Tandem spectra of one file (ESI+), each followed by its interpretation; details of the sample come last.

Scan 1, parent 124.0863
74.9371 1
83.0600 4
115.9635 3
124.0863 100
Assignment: Tentative composition C6H10N3+. Retention time: 8.0 min.

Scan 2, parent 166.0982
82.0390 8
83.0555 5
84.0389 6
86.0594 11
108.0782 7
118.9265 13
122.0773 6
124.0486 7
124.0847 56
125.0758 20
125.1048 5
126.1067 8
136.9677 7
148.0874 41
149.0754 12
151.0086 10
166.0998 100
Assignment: Precursor loses H2O to 148.0874. Low-mass fragments fit 86.0594 C4H8NO+, 82.0390 C3H4N3+. Retention time: 9.1 min.

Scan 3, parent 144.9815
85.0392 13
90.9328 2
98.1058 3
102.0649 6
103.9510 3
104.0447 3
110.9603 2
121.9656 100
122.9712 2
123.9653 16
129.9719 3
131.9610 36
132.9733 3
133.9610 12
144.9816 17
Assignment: Reads as inorganic or metal-containing ion. Retention time: 9.0 min.

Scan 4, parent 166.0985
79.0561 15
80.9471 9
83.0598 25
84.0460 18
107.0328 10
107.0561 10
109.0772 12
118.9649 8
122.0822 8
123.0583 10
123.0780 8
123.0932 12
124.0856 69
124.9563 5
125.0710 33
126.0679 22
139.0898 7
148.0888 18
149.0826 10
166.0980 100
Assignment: Tentative composition C8H12N3O+. A better scan would help confirm this. Retention time: 9.1 min.

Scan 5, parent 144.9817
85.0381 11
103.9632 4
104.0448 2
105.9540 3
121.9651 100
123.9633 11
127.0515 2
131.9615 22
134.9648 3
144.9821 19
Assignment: Reads as inorganic or metal-containing ion. Retention time: 8.9 min.

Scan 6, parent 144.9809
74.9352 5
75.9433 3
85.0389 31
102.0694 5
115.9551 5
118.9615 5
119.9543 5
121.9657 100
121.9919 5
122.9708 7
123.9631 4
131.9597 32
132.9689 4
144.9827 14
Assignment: Tentative composition C2H7ClO3P+. A better scan would help confirm this. Much of the strong signal is not assigned to this ion. Retention time: 8.4 min.

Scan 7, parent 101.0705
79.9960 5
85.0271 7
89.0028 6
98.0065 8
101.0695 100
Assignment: Tentative composition C4H9N2O+. Retention time: 8.8 min.

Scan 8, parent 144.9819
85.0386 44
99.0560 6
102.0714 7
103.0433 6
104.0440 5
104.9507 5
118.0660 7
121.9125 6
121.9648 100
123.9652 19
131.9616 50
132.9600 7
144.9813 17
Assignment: Tentative composition C5H2N2NaS+. A better scan would help confirm this. Much of the strong signal is not assigned to this ion. Retention time: 8.5 min.

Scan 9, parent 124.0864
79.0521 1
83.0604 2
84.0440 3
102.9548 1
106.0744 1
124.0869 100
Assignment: Composition C6H10N3+; not identified further. A better scan would help confirm this. Retention time: 8.6 min.

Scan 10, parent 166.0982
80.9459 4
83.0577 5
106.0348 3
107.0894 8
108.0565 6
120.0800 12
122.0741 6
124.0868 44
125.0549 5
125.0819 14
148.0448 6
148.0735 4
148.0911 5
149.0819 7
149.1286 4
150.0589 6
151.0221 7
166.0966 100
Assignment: Composition C8H12N3O+; not identified further. A better scan would help confirm this. Retention time: 9.2 min.

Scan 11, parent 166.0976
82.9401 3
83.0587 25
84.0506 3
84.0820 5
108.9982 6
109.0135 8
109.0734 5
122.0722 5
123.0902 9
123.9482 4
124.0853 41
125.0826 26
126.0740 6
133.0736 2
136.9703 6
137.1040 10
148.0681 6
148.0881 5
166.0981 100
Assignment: Tentative composition C8H12N3O+. Retention time: 9.2 min.

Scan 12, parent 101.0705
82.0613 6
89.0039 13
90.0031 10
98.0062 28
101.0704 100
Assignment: Tentative composition C4H9N2O+. A better scan would help confirm this. Retention time: 8.8 min.

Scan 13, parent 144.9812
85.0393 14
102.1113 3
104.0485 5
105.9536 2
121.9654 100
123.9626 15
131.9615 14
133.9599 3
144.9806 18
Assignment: Reads as inorganic or metal-containing ion. Retention time: 9.0 min.

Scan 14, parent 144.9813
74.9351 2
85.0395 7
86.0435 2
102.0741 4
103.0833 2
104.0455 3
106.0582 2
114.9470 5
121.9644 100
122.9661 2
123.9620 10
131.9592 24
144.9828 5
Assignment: Reads as inorganic or metal-containing ion. Retention time: 9.0 min.

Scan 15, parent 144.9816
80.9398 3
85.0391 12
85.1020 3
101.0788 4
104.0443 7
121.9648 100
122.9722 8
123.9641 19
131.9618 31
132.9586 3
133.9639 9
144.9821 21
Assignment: Reads as inorganic or metal-containing ion. Retention time: 8.9 min.

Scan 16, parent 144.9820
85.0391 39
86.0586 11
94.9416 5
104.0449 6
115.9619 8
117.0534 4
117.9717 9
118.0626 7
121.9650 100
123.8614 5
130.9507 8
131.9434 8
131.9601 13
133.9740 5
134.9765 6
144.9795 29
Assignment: Tentative composition C5H2N2NaS+. Much of the strong signal is not assigned to this ion. Retention time: 8.3 min.

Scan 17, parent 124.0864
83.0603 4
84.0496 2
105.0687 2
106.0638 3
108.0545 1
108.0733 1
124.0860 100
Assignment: Tentative composition C6H10N3+. Retention time: 8.4 min.

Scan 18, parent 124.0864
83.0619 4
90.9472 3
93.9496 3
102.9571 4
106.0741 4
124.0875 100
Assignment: Composition C6H10N3+; not identified further. A better scan would help confirm this. Retention time: 7.9 min.

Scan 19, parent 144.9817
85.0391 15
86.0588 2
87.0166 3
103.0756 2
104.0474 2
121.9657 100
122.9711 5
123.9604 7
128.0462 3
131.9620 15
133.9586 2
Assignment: Reads as inorganic or metal-containing ion. Retention time: 8.8 min.

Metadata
Species named by the depositors: Homo sapiens
Instrument: maXis
Method: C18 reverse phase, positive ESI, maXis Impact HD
Extract: SPE, 100% methanol elution
Setting: anaerobic
Medium: tryptic soy broth
Strain: Lactobacillus gasseri EX336960VC02
Material: culture supernatant
Study: HMP cultures full set
Tags: bacteria, cultures, gut
Accession: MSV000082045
